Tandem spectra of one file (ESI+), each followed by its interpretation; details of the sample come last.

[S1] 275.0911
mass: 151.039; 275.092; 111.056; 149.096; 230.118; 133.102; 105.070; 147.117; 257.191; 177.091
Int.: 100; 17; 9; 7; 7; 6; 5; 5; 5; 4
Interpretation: Peaks explained: 151.039 C8H7O3+, 105.070 C8H9+. C15H15O5+; most likely C15H14O5 as [M+H]+. No structure assigned. Confidence 0.79. Observed at 10.3 min.

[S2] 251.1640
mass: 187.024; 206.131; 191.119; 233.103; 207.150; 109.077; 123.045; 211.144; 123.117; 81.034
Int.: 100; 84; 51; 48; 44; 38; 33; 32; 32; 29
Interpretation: Fragments with one fitting formula: 123.045 C7H7O2+, 81.034 C5H5O+. Formula: undetermined. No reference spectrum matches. Observed at 10.3 min.

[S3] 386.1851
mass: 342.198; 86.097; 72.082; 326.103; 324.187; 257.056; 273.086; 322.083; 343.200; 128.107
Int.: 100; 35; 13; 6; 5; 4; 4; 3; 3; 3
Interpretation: Neutral losses: CO2 to 342.198. Fragments with one fitting formula: 86.097 C5H12N+, 72.082 C4H10N+. Possible markers: 86.097 (leucine or isoleucine immonium). Formula: undetermined. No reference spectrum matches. Observed at 10.4 min.

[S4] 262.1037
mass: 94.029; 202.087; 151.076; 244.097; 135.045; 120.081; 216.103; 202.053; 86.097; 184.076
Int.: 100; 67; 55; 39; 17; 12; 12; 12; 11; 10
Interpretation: Fragments with one fitting formula: 120.081 C8H10N+, 94.029 C5H4NO+, 86.097 C5H12N+. Formula: undetermined. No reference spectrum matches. Observed at 10.3 min.

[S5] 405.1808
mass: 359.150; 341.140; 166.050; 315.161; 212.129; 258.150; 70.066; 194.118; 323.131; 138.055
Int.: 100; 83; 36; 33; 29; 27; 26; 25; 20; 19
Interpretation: Fragments with one fitting formula: 138.055 C7H8NO2+, 70.066 C4H8N+. Possible markers: 70.066 (proline immonium). Formula: undetermined. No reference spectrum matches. Observed at 10.3 min.

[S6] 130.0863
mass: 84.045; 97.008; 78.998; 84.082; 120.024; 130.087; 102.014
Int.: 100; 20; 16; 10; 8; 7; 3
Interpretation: Neutral losses: CH2O2 to 84.082, C2H6O to 84.045. Ion formula probably C6H12NO2+. Possibly formed in the source. Confidence 0.78. Observed at 10.3 min.

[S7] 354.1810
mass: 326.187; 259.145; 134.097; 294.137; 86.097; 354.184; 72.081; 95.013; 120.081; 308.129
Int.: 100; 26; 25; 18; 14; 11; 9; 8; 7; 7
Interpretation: Neutral losses: CO to 326.187. Ranked ion formulas (unconfirmed): C20H24N3O3+ (score 0.87, explains 83%). The first would be C20H23N3O3 as [M+H]+. Under C20H24N3O3+: fragments: 326.187 C19H24N3O2+, 259.145 C15H19N2O2+, 134.097 C9H12N+, 95.013 C5H3O2+, 86.097 C5H12N+, 72.081 C4H10N+. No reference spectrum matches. Observed at 10.3 min.

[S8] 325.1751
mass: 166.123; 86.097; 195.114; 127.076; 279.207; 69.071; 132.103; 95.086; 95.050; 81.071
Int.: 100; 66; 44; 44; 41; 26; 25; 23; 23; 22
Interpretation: Fragments with one fitting formula: 166.123 C10H16NO+, 132.103 C6H14NO2+, 127.076 C7H11O2+, 86.097 C5H12N+, 69.071 C5H9+. Possible markers: 86.097 (leucine or isoleucine immonium). Ranked ion formulas (unconfirmed): C16H25N2O5+ (score 0.21, explains 78%). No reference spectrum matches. Observed at 10.3 min.

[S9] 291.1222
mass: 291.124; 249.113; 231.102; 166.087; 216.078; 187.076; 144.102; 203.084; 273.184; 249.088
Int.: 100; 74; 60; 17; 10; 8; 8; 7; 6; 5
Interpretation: Neutral losses: C2H2O to 249.113, C2H4O2 to 231.102. Ion formula probably C16H19O5+. Confidence 0.52. Observed at 10.3 min.

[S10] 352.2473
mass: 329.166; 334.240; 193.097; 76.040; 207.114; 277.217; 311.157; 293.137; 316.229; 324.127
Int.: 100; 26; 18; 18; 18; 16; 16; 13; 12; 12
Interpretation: Neutral losses: H2O to 334.240, 2 H2O to 316.229, C2H5NO2 to 277.217. Main product ions: 334.240 C20H32NO3+, 316.229 C20H30NO2+, 277.217 C18H29O2+, 76.040 C2H6NO2+. Ion formula probably C20H34NO4+. Some main peaks are unassigned, so the spectrum may be mixed. Observed at 10.4 min.

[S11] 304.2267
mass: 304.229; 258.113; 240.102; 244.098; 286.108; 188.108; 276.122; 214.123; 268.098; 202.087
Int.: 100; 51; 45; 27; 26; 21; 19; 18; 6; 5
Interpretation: Probably not a sample metabolite as such: calcium adduct ion, CaC13H34N3O2+. Confidence 0.57. Observed at 10.4 min.

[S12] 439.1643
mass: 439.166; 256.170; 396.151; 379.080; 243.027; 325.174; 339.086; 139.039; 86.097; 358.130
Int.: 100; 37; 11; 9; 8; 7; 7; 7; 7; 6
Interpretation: Fragments with one fitting formula: 86.097 C5H12N+. Possible markers: 86.097 (leucine or isoleucine immonium). Formula: undetermined. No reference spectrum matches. Observed at 10.3 min.

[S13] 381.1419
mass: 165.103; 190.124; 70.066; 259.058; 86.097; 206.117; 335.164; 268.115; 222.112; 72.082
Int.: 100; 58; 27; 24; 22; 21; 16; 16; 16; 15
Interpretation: Ion formula probably C19H22N2NaO5+. Another ion of the same compound would help confirm this. Confidence 0.69. Observed at 10.3 min.

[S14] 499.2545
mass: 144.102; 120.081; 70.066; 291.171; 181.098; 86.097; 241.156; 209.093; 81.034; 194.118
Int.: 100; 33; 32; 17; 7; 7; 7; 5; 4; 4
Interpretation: Fragments: 144.102 C7H14NO2+, 120.081 C8H10N+, 70.066 C4H8N+. C26H35N4O6+; most likely C26H34N4O6 as [M+H]+. No structure assigned. Confidence 0.79. Observed at 10.3 min.
Structure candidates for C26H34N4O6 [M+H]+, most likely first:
- CCOC(=O)C1CCCN1C(=O)C(Cc1ccccc1)NC(=O)C1CCCN1C(=O)C1CCC(=O)N1 (in silico), p=0.13
- other, p=0.87

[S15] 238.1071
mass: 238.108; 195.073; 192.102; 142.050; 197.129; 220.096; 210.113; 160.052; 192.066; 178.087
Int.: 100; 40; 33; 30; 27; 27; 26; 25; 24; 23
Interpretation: Neutral losses: CO to 210.113, CH2O2 to 192.102, C2H6O to 192.066, C2H4O2 to 178.087. Main product ions: 210.113 C11H16NO3+, 192.102 C11H14NO2+, 192.066 C10H10NO3+, 142.050 C6H8NO3+. Composition C12H16NO4+; not identified further. Confidence 0.96. Observed at 10.3 min.

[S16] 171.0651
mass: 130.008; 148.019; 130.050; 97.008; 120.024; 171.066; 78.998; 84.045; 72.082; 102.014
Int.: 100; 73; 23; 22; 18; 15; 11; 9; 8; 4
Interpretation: Ion formula probably C8H11O4+. Some main peaks are unassigned, so the spectrum may be mixed. Observed at 10.3 min.

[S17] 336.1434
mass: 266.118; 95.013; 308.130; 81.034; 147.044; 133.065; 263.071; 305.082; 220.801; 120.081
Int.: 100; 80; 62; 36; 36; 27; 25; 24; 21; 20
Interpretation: Neutral losses: C8H13NO5 to 133.065. Ion formula probably C17H22NO6+. Another ion of the same compound would help confirm this. Observed at 10.3 min.

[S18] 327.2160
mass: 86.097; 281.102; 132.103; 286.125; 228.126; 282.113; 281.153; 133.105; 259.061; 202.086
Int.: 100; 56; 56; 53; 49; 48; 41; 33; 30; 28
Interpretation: Fragments with one fitting formula: 132.103 C6H14NO2+, 86.097 C5H12N+. Possible markers: 86.097 (leucine or isoleucine immonium). Formula: undetermined. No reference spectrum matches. Observed at 10.3 min.

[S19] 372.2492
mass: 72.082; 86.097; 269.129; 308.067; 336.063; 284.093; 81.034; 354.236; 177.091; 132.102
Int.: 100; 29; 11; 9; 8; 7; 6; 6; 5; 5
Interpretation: Peaks explained: 86.097 C5H12N+, 81.034 C5H5O+, 72.082 C4H10N+. Ion formula probably C18H34N3O5+. Confidence 0.56. Observed at 10.3 min.

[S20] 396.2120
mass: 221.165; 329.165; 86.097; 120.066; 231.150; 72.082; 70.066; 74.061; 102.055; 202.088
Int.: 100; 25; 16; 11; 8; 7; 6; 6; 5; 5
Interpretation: Fragments with one fitting formula: 120.066 C4H10NO3+, 102.055 C4H8NO2+, 74.061 C3H8NO+, 70.066 C4H8N+. Formula: undetermined. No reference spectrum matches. Observed at 10.3 min.

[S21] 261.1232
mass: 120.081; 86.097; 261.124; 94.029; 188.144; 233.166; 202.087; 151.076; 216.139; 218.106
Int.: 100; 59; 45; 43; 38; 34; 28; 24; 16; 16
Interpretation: Assigned ions: 120.081 C8H10N+, 86.097 C5H12N+. [M+H]+ of C14H16N2O3; a weak lead is cyclo(tyrosyl-prolyl), O=C1NC(Cc2ccc(O)cc2)C(=O)N2CCCC12 or something close to it. Confidence 0.62. Observed at 10.3 min.
Structure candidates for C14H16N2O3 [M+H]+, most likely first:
- cyclo(tyrosyl-prolyl), O=C1NC(Cc2ccc(O)cc2)C(=O)N2CCCC12, p=0.62
- cyclo(-L-Phe-D-6-Hyp), O=C1C(Cc2ccccc2)N=C(O)C2(O)CCCN12, p=0.17
- cyclo(Phe-4-Hyp), O=C1C(Cc2ccccc2)N=C(O)C2CC(O)CN12, p=0.05
- O=C1NC2CCCN(C2=O)C1Cc1ccc(O)cc1, p=0.04
- 3S-hydroxylcyclo(S-Pro-S-Phe), O=C1NC(Cc2ccccc2)C(=O)N2C(O)CCC12, p=0.04
- other, p=0.08

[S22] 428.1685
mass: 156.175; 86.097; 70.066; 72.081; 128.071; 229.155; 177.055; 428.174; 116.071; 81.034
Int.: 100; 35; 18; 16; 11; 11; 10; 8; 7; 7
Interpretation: Fragments with one fitting formula: 156.175 C10H22N+, 128.071 C6H10NO2+, 86.097 C5H12N+, 72.081 C4H10N+, 70.066 C4H8N+. Possible markers: 86.097 (leucine or isoleucine immonium), 70.066 (proline immonium). Formula: undetermined. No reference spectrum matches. Observed at 10.3 min.

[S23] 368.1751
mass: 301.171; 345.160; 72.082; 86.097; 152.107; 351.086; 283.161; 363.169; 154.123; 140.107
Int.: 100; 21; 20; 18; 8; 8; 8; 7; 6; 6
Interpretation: Fragments with one fitting formula: 140.107 C8H14NO+, 86.097 C5H12N+, 72.082 C4H10N+. Possible markers: 86.097 (leucine or isoleucine immonium). Formula: undetermined. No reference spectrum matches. Observed at 10.3 min.

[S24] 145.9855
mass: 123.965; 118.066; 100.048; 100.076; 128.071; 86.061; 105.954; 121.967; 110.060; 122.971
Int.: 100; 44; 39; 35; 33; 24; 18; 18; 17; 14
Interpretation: Formula: undetermined. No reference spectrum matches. Observed at 10.3 min.

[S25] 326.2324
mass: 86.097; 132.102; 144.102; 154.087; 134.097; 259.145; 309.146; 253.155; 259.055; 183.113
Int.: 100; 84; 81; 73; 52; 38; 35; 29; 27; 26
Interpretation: Fragments: 144.102 C7H14NO2+, 132.102 C6H14NO2+, 86.097 C5H12N+. C18H32NO4+; most likely C18H31NO4 as [M+H]+. No structure assigned. Class: Carboxylic acids and derivatives. Confidence 0.86. Observed at 10.4 min.

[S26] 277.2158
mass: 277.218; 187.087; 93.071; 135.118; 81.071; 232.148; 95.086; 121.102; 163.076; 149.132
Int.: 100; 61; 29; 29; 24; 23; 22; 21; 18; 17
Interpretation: Fragments with one fitting formula: 135.118 C10H15+, 121.102 C9H13+, 95.086 C7H11+, 93.071 C7H9+, 81.071 C6H9+. Formula: undetermined. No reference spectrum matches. Observed at 10.3 min.

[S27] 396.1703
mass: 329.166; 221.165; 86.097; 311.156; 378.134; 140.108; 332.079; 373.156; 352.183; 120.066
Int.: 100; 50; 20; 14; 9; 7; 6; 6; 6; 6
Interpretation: Fragments with one fitting formula: 140.108 C8H14NO+, 120.066 C4H10NO3+, 86.097 C5H12N+. Possible markers: 86.097 (leucine or isoleucine immonium). Formula: undetermined. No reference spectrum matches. Observed at 10.4 min.

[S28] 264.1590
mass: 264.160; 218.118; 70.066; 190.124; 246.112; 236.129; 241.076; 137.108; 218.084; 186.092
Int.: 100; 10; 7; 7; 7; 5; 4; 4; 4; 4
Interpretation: Neutral losses: C2H4 to 236.129, C2H6O to 218.118. Fragment formulas: 218.118 C13H16NO2+, 190.124 C12H16NO+, 70.066 C4H8N+. C15H22NO3+; most likely C15H21NO3 as [M+H]+. No structure assigned. Confidence 0.76. Observed at 10.3 min.

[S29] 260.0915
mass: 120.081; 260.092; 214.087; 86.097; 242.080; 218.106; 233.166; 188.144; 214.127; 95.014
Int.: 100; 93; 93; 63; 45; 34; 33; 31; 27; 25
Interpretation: Neutral losses: CH2O2 to 214.087. Peaks explained: 214.087 C13H12NO2+, 120.081 C8H10N+, 95.014 C5H3O2+. [M+H]+ of C14H13NO4; a weak lead is 2-(furan-2-carbonylamino)-3-phenylpropanoic acid, O=C(NC(Cc1ccccc1)C(=O)O)c1ccco1 or something close to it. Confidence 0.50. Observed at 10.4 min.
Structure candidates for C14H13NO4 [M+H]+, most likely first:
- 2-(furan-2-carbonylamino)-3-phenylpropanoic acid, O=C(NC(Cc1ccccc1)C(=O)O)c1ccco1, p=0.23
- other, p=0.77

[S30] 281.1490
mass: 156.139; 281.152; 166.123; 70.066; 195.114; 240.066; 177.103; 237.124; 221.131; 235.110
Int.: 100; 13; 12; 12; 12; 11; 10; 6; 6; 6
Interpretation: Peaks explained: 166.123 C10H16NO+, 156.139 C9H18NO+. Ion formula probably C14H21N2O4+. Confidence 0.74. Observed at 10.3 min.

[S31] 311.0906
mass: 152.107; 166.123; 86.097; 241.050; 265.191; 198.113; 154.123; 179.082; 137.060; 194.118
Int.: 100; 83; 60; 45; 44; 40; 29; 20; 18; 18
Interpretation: Fragments with one fitting formula: 166.123 C10H16NO+, 154.123 C9H16NO+, 152.107 C9H14NO+, 86.097 C5H12N+. Possible markers: 86.097 (leucine or isoleucine immonium). Ranked ion formulas (unconfirmed): C10H19N2O7S+ (score 0.16, explains 58%). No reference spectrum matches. Observed at 10.3 min.

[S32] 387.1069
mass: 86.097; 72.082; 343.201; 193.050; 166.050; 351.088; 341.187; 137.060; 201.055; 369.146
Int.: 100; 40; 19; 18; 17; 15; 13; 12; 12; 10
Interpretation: Neutral losses: 2 H2O to 351.088. Fragments with one fitting formula: 166.050 C8H8NO3+, 86.097 C5H12N+, 72.082 C4H10N+. Possible markers: 86.097 (leucine or isoleucine immonium). Formula: undetermined. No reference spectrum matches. Observed at 10.3 min.

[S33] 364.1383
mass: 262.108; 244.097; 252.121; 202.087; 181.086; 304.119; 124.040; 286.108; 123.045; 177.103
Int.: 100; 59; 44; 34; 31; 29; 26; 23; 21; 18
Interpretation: Neutral losses: C2H4O2 to 304.119, C6H10O5 to 202.087. Peaks explained: 304.119 C16H18NO5+, 262.108 C14H16NO4+, 244.097 C14H14NO3+, 202.087 C12H12NO2+, 181.086 C10H13O3+, 124.040 C6H6NO2+. Ion formula probably C18H22NO7+. Confidence 0.81. Observed at 10.3 min.
Structure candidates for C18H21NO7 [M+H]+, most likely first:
- CC(=O)OCC(OC(C)=O)C1COC(c2cccc(OC(C)=O)c2C)=N1, p=0.13
- Spirostaphylotrichin M diacetat (4R*,5S), C=C1C(OC(C)=O)C2(C(=O)N1OC)C1OC(C=C1OC(C)=O)C2C=CC, p=0.08
- other, p=0.79

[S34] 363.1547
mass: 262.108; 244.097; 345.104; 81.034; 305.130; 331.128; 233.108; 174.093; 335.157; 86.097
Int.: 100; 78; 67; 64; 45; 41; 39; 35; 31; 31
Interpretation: Ion formula probably C18H23N2O6+. Another ion of the same compound would help confirm this. Confidence 0.70. Observed at 10.3 min.

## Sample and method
Source given for the study: cereal vinegar sediment (food)
MS platform: Q Exactive HF-X
Run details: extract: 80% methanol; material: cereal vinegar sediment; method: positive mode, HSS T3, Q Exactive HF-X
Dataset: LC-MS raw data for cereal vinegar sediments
